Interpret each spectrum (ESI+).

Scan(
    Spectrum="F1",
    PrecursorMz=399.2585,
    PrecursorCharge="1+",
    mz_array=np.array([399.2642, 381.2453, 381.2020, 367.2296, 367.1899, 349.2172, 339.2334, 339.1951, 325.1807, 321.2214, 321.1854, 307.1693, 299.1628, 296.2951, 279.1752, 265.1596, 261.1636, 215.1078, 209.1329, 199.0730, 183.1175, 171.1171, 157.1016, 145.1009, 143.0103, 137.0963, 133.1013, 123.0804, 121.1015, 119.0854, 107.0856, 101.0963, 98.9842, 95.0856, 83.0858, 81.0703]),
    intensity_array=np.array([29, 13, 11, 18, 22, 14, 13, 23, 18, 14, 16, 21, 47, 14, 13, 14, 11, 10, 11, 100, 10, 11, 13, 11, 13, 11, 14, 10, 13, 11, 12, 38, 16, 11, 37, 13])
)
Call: By mass alone: 171.1171 C13H15+, 157.1016 C12H13+, 145.1009 C11H13+, 137.0963 C9H13O+, 133.1013 C10H13+, 123.0804 C8H11O+, 121.1015 C9H13+, 119.0854 C9H11+, 107.0856 C8H11+, 101.0963 C6H13O+, 95.0856 C7H11+, 83.0858 C6H11+, 81.0703 C6H9+. RT 6.1 min.

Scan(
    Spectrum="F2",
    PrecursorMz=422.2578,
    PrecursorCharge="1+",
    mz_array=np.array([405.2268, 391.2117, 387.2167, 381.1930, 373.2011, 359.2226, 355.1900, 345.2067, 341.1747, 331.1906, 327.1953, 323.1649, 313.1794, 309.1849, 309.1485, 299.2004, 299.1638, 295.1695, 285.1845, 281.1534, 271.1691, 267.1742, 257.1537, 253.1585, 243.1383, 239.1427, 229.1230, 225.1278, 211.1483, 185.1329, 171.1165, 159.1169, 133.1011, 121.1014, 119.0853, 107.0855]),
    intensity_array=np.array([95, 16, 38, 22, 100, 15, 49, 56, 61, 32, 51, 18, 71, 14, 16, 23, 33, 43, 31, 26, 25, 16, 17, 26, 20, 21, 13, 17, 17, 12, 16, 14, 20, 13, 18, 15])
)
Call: By mass alone: 171.1165 C13H15+, 159.1169 C12H15+, 133.1011 C10H13+, 121.1014 C9H13+, 119.0853 C9H11+, 107.0855 C8H11+. RT 5.9 min.

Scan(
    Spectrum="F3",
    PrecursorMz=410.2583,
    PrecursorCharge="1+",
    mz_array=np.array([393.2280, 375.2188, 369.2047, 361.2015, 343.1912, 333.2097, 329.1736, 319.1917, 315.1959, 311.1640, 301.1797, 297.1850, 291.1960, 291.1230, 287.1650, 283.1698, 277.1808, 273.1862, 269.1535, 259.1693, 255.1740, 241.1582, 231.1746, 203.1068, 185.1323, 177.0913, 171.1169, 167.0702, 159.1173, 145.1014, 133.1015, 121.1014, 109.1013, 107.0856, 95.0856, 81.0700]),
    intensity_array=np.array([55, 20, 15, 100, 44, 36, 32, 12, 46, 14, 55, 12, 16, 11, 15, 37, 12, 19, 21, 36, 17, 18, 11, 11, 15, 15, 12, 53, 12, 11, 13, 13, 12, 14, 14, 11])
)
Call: By mass alone: 171.1169 C13H15+, 159.1173 C12H15+, 145.1014 C11H13+, 133.1015 C10H13+, 121.1014 C9H13+, 109.1013 C8H13+, 107.0856 C8H11+, 95.0856 C7H11+, 81.0700 C6H9+. RT 6.0 min.

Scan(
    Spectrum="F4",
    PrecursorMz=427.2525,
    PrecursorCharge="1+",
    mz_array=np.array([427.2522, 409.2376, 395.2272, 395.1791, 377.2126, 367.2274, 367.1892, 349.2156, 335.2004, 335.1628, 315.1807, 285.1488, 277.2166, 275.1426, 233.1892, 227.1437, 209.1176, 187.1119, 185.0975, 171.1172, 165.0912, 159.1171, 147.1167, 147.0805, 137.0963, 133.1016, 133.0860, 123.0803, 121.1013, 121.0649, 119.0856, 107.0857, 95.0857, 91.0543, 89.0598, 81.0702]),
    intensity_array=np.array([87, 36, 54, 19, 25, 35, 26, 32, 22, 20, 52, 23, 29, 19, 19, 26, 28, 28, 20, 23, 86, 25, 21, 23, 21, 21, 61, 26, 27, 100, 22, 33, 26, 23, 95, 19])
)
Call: Neutral losses: CH4O to 395.2272. By mass alone: 171.1172 C13H15+, 159.1171 C12H15+, 147.1167 C11H15+, 137.0963 C9H13O+, 133.1016 C10H13+, 133.0860 C6H13O3+, 121.1013 C9H13+, 121.0649 C8H9O+, 119.0856 C9H11+, 107.0857 C8H11+, 95.0857 C7H11+, 91.0543 C7H7+, 89.0598 C4H9O2+, 81.0702 C6H9+. Ranked ion formulas (unconfirmed): C19H39O10+ (score 0.12, explains 78%). RT 6.0 min.

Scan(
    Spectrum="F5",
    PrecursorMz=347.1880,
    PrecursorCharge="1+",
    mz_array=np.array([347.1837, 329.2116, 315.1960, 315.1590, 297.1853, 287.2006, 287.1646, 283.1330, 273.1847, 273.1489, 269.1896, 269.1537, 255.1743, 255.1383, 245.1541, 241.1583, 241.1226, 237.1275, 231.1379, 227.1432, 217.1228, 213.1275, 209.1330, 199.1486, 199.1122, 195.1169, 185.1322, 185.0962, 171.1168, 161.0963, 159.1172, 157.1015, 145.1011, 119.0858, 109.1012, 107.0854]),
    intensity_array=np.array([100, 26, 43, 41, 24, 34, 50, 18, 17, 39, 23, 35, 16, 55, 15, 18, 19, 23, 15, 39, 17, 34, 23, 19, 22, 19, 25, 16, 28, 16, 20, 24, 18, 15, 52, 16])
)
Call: By mass alone: 171.1168 C13H15+, 159.1172 C12H15+, 157.1015 C12H13+, 145.1011 C11H13+, 119.0858 C9H11+, 109.1012 C8H13+, 107.0854 C8H11+. RT 5.9 min.

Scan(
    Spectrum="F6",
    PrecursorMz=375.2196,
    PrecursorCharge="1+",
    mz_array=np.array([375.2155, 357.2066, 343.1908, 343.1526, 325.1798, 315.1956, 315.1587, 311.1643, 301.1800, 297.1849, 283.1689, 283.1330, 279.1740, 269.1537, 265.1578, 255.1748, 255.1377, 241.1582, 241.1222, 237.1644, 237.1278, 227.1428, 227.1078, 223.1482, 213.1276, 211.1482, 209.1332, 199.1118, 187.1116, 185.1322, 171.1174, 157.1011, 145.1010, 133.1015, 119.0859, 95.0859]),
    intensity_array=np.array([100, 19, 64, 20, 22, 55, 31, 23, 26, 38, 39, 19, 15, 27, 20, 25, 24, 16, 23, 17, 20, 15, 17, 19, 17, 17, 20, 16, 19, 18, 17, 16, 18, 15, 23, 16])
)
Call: By mass alone: 171.1174 C13H15+, 157.1011 C12H13+, 145.1010 C11H13+, 133.1015 C10H13+, 119.0859 C9H11+, 95.0859 C7H11+. RT 5.9 min.

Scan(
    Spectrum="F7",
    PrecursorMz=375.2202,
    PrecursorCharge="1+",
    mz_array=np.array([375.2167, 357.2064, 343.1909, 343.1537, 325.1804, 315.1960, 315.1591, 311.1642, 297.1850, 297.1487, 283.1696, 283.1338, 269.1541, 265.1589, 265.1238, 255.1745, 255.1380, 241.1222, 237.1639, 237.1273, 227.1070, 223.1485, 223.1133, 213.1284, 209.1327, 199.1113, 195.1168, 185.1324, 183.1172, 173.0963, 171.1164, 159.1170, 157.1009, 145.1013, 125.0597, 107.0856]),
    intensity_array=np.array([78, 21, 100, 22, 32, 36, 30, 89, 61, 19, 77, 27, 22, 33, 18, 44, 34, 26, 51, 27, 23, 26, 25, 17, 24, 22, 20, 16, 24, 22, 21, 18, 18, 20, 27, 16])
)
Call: By mass alone: 171.1164 C13H15+, 159.1170 C12H15+, 157.1009 C12H13+, 145.1013 C11H13+, 125.0597 C7H9O2+, 107.0856 C8H11+. RT 5.8 min.

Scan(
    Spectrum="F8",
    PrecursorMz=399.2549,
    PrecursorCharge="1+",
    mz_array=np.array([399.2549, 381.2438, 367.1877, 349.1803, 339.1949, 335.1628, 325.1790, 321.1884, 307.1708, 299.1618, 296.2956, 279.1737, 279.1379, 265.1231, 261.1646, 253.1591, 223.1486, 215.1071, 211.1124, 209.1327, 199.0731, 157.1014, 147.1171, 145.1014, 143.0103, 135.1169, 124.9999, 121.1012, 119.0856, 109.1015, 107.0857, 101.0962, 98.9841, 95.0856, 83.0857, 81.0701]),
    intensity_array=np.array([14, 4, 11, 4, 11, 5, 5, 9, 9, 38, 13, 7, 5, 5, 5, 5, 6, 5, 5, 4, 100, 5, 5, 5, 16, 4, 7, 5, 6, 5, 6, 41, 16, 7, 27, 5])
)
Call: Ion formula probably C25H35O4+. A better scan would help confirm this. RT 6.0 min.

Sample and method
Source given for the study: environmental samples
Mass spectrometer: Q Exactive
Study design: Dissolved organic matter was collected from the Eastern Tropical North Pacific oxygen minimum zone on cruises, plus Station M and GOSHIP samples. The design covers depth profiles, OMZ, oxycline and surface waters, and incubation experiments.
Extract: solid phase extraction (PPL), methanol
Setting: Station M
Material: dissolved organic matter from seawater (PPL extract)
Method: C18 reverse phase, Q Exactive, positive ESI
Data set: Lab ETNP 2017 and 2018
